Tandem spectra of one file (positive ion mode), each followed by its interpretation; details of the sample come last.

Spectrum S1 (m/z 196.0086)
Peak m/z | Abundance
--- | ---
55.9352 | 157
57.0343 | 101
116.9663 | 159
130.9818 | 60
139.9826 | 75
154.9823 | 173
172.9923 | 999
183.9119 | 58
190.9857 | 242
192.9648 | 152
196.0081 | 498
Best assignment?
Likely inorganic or metal-containing ion. Retention 247 s.

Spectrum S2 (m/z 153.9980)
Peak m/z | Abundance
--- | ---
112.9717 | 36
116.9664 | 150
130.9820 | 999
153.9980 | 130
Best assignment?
Likely inorganic or metal-containing ion. Retention 146 s.

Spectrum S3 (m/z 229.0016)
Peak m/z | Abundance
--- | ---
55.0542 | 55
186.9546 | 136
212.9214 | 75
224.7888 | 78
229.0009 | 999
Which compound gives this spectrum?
Likely inorganic or metal-containing ion. Retention 100 s.

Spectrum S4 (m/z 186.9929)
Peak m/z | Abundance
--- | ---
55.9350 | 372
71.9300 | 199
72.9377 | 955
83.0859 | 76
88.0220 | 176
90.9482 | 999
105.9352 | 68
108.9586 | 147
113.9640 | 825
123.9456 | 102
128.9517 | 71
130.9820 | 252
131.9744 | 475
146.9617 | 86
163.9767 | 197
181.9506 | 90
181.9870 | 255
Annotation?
Likely inorganic or metal-containing ion. Retention 272 s.

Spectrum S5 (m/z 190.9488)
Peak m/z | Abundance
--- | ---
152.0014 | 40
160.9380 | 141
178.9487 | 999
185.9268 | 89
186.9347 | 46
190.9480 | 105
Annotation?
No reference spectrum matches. Formula candidates: C7H5Cl2S+ 0.56. Retention 57 s.

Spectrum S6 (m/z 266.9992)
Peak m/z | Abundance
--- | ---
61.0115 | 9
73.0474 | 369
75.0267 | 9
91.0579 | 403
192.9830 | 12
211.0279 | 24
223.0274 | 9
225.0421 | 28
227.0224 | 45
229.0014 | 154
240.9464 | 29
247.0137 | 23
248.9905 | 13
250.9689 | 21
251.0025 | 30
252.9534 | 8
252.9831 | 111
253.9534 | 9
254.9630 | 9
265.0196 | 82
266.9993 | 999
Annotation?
Likely metal adduct ion. Retention 13 s.

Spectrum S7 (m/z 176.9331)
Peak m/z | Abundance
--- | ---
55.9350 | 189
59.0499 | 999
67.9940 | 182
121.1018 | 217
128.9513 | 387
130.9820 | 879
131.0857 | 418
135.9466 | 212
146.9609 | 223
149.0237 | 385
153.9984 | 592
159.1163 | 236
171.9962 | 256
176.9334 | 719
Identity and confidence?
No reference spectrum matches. Formula: undetermined. Retention 89 s.

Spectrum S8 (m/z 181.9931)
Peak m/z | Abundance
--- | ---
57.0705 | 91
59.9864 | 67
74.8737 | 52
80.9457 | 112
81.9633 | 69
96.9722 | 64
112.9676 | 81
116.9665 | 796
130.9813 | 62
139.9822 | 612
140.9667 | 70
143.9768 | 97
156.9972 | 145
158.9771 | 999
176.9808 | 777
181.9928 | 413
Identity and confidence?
Likely inorganic or metal-containing ion. Retention 20 s.

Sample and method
Acquired on: Q Exactive HF
Sample: run type: blank; method: C18 reverse phase, positive ESI, Q Exactive HF
Data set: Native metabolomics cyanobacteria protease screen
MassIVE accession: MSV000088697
